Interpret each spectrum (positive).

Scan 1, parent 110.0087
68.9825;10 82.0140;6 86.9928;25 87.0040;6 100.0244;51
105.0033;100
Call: Reads as magnesium adduct ion (MgC3H4NO2+). Estimated probability 0.97. Elutes at 0.2 min.

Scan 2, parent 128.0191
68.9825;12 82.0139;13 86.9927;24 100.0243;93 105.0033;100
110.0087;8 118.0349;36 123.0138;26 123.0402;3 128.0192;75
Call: Reads as magnesium adduct ion (MgC3H6NO3+). Estimated probability 0.73. Elutes at 0.2 min.

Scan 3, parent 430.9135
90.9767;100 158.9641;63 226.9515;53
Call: Reads as salt cluster ion (C6H6O12Na7+). Estimated probability 0.84. Elutes at 0.3 min.

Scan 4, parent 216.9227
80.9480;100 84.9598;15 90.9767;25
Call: Reads as inorganic or metal-containing ion. Estimated probability 0.80. Elutes at 0.3 min.

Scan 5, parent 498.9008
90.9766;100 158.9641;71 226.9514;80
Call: Reads as salt cluster ion (C7H3O10F6Na6+). Estimated probability 0.96. Elutes at 0.3 min.

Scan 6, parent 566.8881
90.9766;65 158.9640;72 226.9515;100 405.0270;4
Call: Reads as inorganic or metal-containing ion. Estimated probability 0.80. Elutes at 0.3 min.

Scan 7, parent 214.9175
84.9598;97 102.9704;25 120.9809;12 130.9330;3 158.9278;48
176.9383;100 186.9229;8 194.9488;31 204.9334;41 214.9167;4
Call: Reads as inorganic or metal-containing ion. Estimated probability 0.80. Elutes at 0.3 min.

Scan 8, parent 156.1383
58.0656;100(C3H8N+ loss of C6H10O) 74.0966;4 83.0494;7(C5H7O+ loss of C4H11N) 156.1382;27(C9H18NO+ (precursor))
Call: [M+H]+ of C9H17NO, probably Triacetonamine, CC1(C)CC(=O)CC(C)(C)N1. Likely class: Piperidines. Estimated probability 0.85. Elutes at 0.4 min.
Structure candidates for C9H17NO [M+H]+, most likely first: Triacetonamine, CC1(C)CC(=O)CC(C)(C)N1 0.85; something else 0.15

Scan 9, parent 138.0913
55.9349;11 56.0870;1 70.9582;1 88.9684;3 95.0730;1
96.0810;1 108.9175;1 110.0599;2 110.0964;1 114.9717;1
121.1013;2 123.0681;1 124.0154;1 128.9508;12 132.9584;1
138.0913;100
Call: Reads as inorganic or metal-containing ion. Estimated probability 0.80. Elutes at 0.4 min.

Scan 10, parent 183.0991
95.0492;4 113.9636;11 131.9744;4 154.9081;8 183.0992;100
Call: Reads as inorganic or metal-containing ion. This scan alone may not settle the call. Estimated probability 0.76. Elutes at 0.8 min.

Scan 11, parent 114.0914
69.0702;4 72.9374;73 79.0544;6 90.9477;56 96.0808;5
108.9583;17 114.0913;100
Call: Best ion formula, uncertain: C6H12NO+. Some main peaks are unassigned, so the spectrum may be mixed. Elutes at 0.9 min.

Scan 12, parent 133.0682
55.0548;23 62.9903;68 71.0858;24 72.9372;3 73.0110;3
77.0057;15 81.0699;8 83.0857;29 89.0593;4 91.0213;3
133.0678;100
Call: Tentative formulas, best first: C6H13OS+ (87% of fragment height). Under C6H13OS+: fragments: 91.0213 C3H7OS+, 83.0857 C6H11+, 81.0699 C6H9+, 77.0057 C2H5OS+, 73.0110 C3H5S+, 71.0858 C5H11+, 62.9903 CH3OS+, 55.0548 C4H7+. Mass differences fit C4H8 to 77.0057. Elutes at 1.0 min.

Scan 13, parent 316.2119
52.9919;5 59.9168;6 64.8951;5 84.0809;7(C5H10N+) 85.0649;8(C5H9O+)
102.0915;7(C5H12NO+) 115.0386;8(C5H7O3+) 159.0655;32(C7H11O4+ loss of C9H19NO) 176.0920;19(C7H14NO4+ loss of C9H16O) 216.1231;100(C10H18NO4+ loss of C6H12O)
216.1433;7 316.2121;94(C16H30NO5+ (precursor))
Call: Tentatively COC(=O)CCC(=O)OCCN1C(C)(C)CC(O)CC1(C)C (C16H29NO5, [M+H]+). Estimated probability 0.64. Elutes at 1.1 min.
Structure candidates for C16H29NO5 [M+H]+, most likely first: COC(=O)CCC(=O)OCCN1C(C)(C)CC(O)CC1(C)C 0.64; C=C(CC(=O)OC)OOCCN1C(C)(C)CC(O)CC1(C)C 0.06; COC(=O)CCC(=O)OCCN1C(C)(C)CCC(O)C1(C)C 0.03; something else 0.27

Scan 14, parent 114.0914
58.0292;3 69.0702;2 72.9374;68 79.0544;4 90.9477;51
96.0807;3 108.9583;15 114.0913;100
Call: Best ion formula, uncertain: C6H12NO+. Some main peaks are unassigned, so the spectrum may be mixed. Elutes at 1.3 min.

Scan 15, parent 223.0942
59.0498;5(C3H7O+ loss of C7H9NaO3) 97.0101;6 117.0547;12(C5H9O3+ loss of C5H7NaO) 122.1524;6 223.0943;100(C10H16NaO4+ (precursor))
Call: Likely formula C10H16O4 ([M+Na]+, ion C10H16NaO4+). Estimated probability 0.70. Elutes at 1.3 min.
Structure candidates for C10H16O4 [M+Na]+, most likely first: CCOCC(C)C1OC(=O)C=C1OC (in silico) 0.07; dipropan-2-yl (E)-but-2-enedioate, CC(C)OC(=O)C=CC(=O)OC(C)C 0.06; something else 0.87

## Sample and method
Source given for the study: environmental samples
Mass spectrometer: Q Exactive
Preparation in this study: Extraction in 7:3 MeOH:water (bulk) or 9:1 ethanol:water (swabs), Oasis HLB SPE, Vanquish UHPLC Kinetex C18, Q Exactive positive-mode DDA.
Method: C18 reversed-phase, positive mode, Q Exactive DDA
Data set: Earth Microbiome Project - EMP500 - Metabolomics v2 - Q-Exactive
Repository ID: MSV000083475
